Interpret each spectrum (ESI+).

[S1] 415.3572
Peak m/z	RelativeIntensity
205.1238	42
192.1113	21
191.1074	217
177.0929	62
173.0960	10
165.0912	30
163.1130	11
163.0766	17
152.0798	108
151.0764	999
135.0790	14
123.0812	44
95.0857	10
C28H47O2+; most likely C28H46O2 as [M+H]+. No structure assigned. RT 7.1 min.
Structure candidates for C28H46O2 [M+H]+, most likely first: CC(C)=CCCC(C)CCCC(C)CCCC1(C)CCc2cc(O)c(C)c(C)c2O1, p=0.24 | CC(C)=CCCC(C)CCCC(C)CCCC1(C)CCc2c(C)c(O)cc(C)c2O1, p=0.13 | none of these, p=0.63
Fragment ions: 205.1238 = C13H17O2+ | 191.1074 = C12H15O2+ | 177.0929 = C11H13O2+ | 151.0764 = C9H11O2+ | 123.0812 = C8H11O+

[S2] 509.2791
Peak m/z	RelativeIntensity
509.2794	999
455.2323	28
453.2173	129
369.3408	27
Tentatively CC(C)(C)c1cc2c(c(C(C)(C)C)c1)OP(=O)(O)Oc1c(cc(C(C)(C)C)cc1C(C)(C)C)C2 (C29H43O4P, [M+Na]+). Another ion of the same compound would help confirm this. RT 7.6 min.
Fragment ions: 509.2794 = precursor | 455.2323 = C25H37NaO4P+ | 453.2173 = C25H35NaO4P+

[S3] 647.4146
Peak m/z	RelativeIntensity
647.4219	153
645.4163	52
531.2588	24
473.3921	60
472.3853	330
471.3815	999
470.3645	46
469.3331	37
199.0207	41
Best ion formula, uncertain: C35H60NaO9+. This scan alone may not settle the call. RT 7.6 min.
Fragment ions: 471.3815 = C29H52NaO3+

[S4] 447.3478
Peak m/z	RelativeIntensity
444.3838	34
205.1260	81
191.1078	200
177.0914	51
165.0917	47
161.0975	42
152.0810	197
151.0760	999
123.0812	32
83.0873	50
[M+H]+ of C28H46O4; a weak lead is 13'-Carboxy-gamma-tocopherol, Cc1c(O)cc2c(c1C)OC(C)(CCCC(C)CCCC(C)CCCC(C)C(=O)O)CC2 or something close to it. Class: Prenol lipids. RT 7.0 min.
Structure candidates for C28H46O4 [M+H]+, most likely first: 13'-Carboxy-gamma-tocopherol, Cc1c(O)cc2c(c1C)OC(C)(CCCC(C)CCCC(C)CCCC(C)C(=O)O)CC2, p=0.53 | CC1=C(C)C(=O)C(CCC(C)CCCC(C)CCCC(C)CCCC(C)C(=O)O)=CC1=O, p=0.11 | COc1cc(C)c2c(c1)CCC(C)(CCCC(C)CCCC(C)CCCC(C)C(=O)O)O2, p=0.03 | none of these, p=0.33
Fragment ions: 191.1078 = C12H15O2+ | 177.0914 = C11H13O2+ | 165.0917 = C10H13O2+ | 161.0975 = C11H13O+ | 151.0760 = C9H11O2+ | 83.0873 = C6H11+

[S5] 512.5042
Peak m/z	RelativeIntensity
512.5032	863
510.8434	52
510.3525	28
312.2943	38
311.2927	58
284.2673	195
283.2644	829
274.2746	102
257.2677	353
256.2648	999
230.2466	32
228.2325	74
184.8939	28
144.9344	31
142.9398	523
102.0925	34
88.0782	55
Ion formula C32H66NO3+; adduct and structure open. This scan alone may not settle the call. RT 8.9 min.
Fragment ions: 512.5032 = precursor | 283.2644 = C18H35O2+ | 274.2746 = C16H36NO2+ | 256.2648 = C16H34NO+ | 228.2325 = C14H30NO+

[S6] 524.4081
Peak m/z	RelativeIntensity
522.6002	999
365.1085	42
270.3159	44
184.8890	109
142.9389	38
Best ion formula, uncertain: C27H59NO6P+. Much of the strong signal is not assigned to this ion. RT 8.7 min.

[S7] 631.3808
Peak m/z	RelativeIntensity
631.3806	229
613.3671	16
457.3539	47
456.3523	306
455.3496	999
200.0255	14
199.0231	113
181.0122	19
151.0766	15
C34H56NaO9+; most likely C34H56O9 as [M+Na]+. No structure assigned. RT 7.1 min.
Fragment ions: 631.3806 = precursor | 455.3496 = C28H48NaO3+ | 199.0231 = C6H8NaO6+

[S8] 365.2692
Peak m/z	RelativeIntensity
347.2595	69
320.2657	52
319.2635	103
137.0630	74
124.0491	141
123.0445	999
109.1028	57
Ion formula C22H37O4+; adduct and structure open. This scan alone may not settle the call. RT 6.7 min.
Fragment ions: 347.2595 = C22H35O3+ | 319.2635 = C21H35O2+ | 123.0445 = C7H7O2+ | 109.1028 = C8H13+

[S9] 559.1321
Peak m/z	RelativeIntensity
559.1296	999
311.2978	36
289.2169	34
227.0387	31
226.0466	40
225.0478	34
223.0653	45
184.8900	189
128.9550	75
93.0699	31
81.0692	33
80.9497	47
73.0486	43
Reads as siloxane background ion. This scan alone may not settle the call. RT 8.3 min.

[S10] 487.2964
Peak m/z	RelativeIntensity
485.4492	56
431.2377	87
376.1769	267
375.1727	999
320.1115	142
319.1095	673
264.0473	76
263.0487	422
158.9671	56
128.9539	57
Tentatively CC(C)(C)c1cc2c(c(C(C)(C)C)c1)OP(=O)(O)Oc1c(cc(C(C)(C)C)cc1C(C)(C)C)C2 (C29H43O4P, [M+H]+). RT 7.4 min.
Structure candidates for C29H43O4P [M+H]+, most likely first: CC(C)(C)c1cc2c(c(C(C)(C)C)c1)OP(=O)(O)Oc1c(cc(C(C)(C)C)cc1C(C)(C)C)C2, p=0.53 | CC(C)(C)c1ccc2c(C(C)(C)C)c1Cc1c(C(C)(C)C)ccc(c1C(C)(C)C)OP(=O)(O)O2, p=0.04 | COP1(=O)Oc2c(cc(C(C)(C)C)cc2C(C)(C)C)-c2cc(C(C)(C)C)cc(C(C)(C)C)c2O1, p=0.04 | CC(C)(C)c1cc2c(c(C(C)(C)C)c1)Cc1c(cc(C(C)(C)C)cc1C(C)(C)C)OP(=O)(O)O2, p=0.04 | none of these, p=0.35
Fragment ions: 431.2377 = C25H36O4P+ | 375.1727 = C21H28O4P+ | 319.1095 = C17H20O4P+ | 263.0487 = C13H12O4P+

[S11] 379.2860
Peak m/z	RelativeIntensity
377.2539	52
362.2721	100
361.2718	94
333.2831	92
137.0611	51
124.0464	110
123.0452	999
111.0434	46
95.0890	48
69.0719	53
C23H39O4+; most likely C23H38O4 as [M+H]+. No structure assigned. RT 7.0 min.
Structure candidates for C23H38O4 [M+H]+, most likely first: 17-(3,5-dihydroxyphenyl)heptadecanoic acid, O=C(O)CCCCCCCCCCCCCCCCc1cc(O)cc(O)c1 (in silico), p=0.13 | CC(CCCCCCCCCCCCCCc1cc(O)cc(O)c1)C(=O)O (in silico), p=0.03 | none of these, p=0.84
Fragment ions: 333.2831 = C22H37O2+ | 137.0611 = C8H9O2+ | 123.0452 = C7H7O2+

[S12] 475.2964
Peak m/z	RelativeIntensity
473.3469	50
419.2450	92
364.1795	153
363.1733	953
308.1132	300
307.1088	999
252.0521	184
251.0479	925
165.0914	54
C28H44O4P+; most likely C28H43O4P as [M+H]+. No structure assigned. Class: Organic phosphoric acids and derivatives. RT 7.8 min.
Structure candidates for C28H43O4P [M+H]+, most likely first: bis(2,4-ditert-butylphenyl) hydrogen phosphate, CC(C)(C)c1ccc(OP(=O)(O)Oc2ccc(C(C)(C)C)cc2C(C)(C)C)c(C(C)(C)C)c1, p=0.30 | bis(2,6-ditert-butylphenyl) hydrogen phosphate, CC(C)(C)c1cccc(C(C)(C)C)c1OP(=O)(O)Oc1c(C(C)(C)C)cccc1C(C)(C)C, p=0.07 | CC(C)(C)CC(C)(C)c1ccc(OP(=O)(O)Oc2ccc(C(C)(C)CC(C)(C)C)cc2)cc1, p=0.04 | bis(3,5-ditert-butylphenyl) hydrogen phosphate, CC(C)(C)c1cc(OP(=O)(O)Oc2cc(C(C)(C)C)cc(C(C)(C)C)c2)cc(C(C)(C)C)c1, p=0.03 | none of these, p=0.56
Fragment ions: 363.1733 = C20H28O4P+ | 251.0479 = C12H12O4P+

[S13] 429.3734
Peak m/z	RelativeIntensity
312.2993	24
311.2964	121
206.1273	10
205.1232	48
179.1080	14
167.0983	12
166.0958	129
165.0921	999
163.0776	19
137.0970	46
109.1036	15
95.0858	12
C29H49O2+; most likely C29H48O2 as [M+H]+. No structure assigned. Class: Prenol lipids. RT 7.2 min.
Structure candidates for C29H48O2 [M+H]+, most likely first: Cc1c(C)c2c(c(C)c1O)CCC(C)(C=CCC(C)CCCC(C)CCCC(C)C)O2, p=0.19 | Cc1c(C)c2c(c(C)c1O)CCC(C)(CCCC(C)CCCC(C)CCC1CC1C)O2, p=0.05 | C=C(C)C(CCC(C)CCCC(C)C)CCC1(C)CCc2c(C)c(O)c(C)c(C)c2O1, p=0.04 | CCCCCCCCCCCCCC=CCC1(C)CCc2c(C)c(O)c(C)c(C)c2O1, p=0.03 | none of these, p=0.69
Fragment ions: 311.2964 = C20H39O2+ | 205.1232 = C13H17O2+ | 165.0921 = C10H13O2+ | 137.0970 = C9H13O+

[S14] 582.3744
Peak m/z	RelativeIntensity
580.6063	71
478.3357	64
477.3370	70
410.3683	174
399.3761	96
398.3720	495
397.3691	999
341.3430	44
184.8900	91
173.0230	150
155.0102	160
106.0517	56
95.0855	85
A weak lead: LPS 22:0, C28H56NO9P, [M+H]+. RT 8.4 min.
Fragment ions: 478.3357 = C24H49NO6P+ | 477.3370 = C25H50O6P+ | 410.3683 = C25H48NO3+ | 397.3691 = C25H49O3+ | 341.3430 = C22H45O2+ | 173.0230 = C3H10O6P+ | 155.0102 = C3H8O5P+ | 106.0517 = C3H8NO3+ | 95.0855 = C7H11+

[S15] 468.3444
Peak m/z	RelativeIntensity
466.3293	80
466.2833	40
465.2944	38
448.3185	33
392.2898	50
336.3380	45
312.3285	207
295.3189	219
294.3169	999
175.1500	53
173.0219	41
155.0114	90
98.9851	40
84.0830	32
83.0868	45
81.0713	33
Likely the lipid LPE O-18:0 (C23H50NO6P, [M+H]+). RT 7.1 min.
Fragment ions: 312.3285 = C20H42NO+ | 294.3169 = C20H40N+ | 175.1500 = C13H19+ | 173.0219 = C3H10O6P+ | 155.0114 = C3H8O5P+ | 83.0868 = C6H11+

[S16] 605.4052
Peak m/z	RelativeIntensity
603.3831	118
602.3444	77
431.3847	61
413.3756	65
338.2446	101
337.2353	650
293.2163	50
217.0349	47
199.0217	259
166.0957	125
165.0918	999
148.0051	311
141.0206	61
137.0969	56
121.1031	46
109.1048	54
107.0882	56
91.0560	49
Best ion formula, uncertain: C35H57O8+. This scan alone may not settle the call. RT 7.3 min.

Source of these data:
Source: Mus musculus
Mass spectrometer: maXis
Run details: extract: 50% methanol; time: day 0; treatment: Salmonella infection; sex: female; method: C18 reverse phase, positive ESI, Bruker maXis Impact; health: healthy; material: feces
Dataset: SEED - Mouse Fecal Samples
Tags: mouse, fecal, CMI, SEED
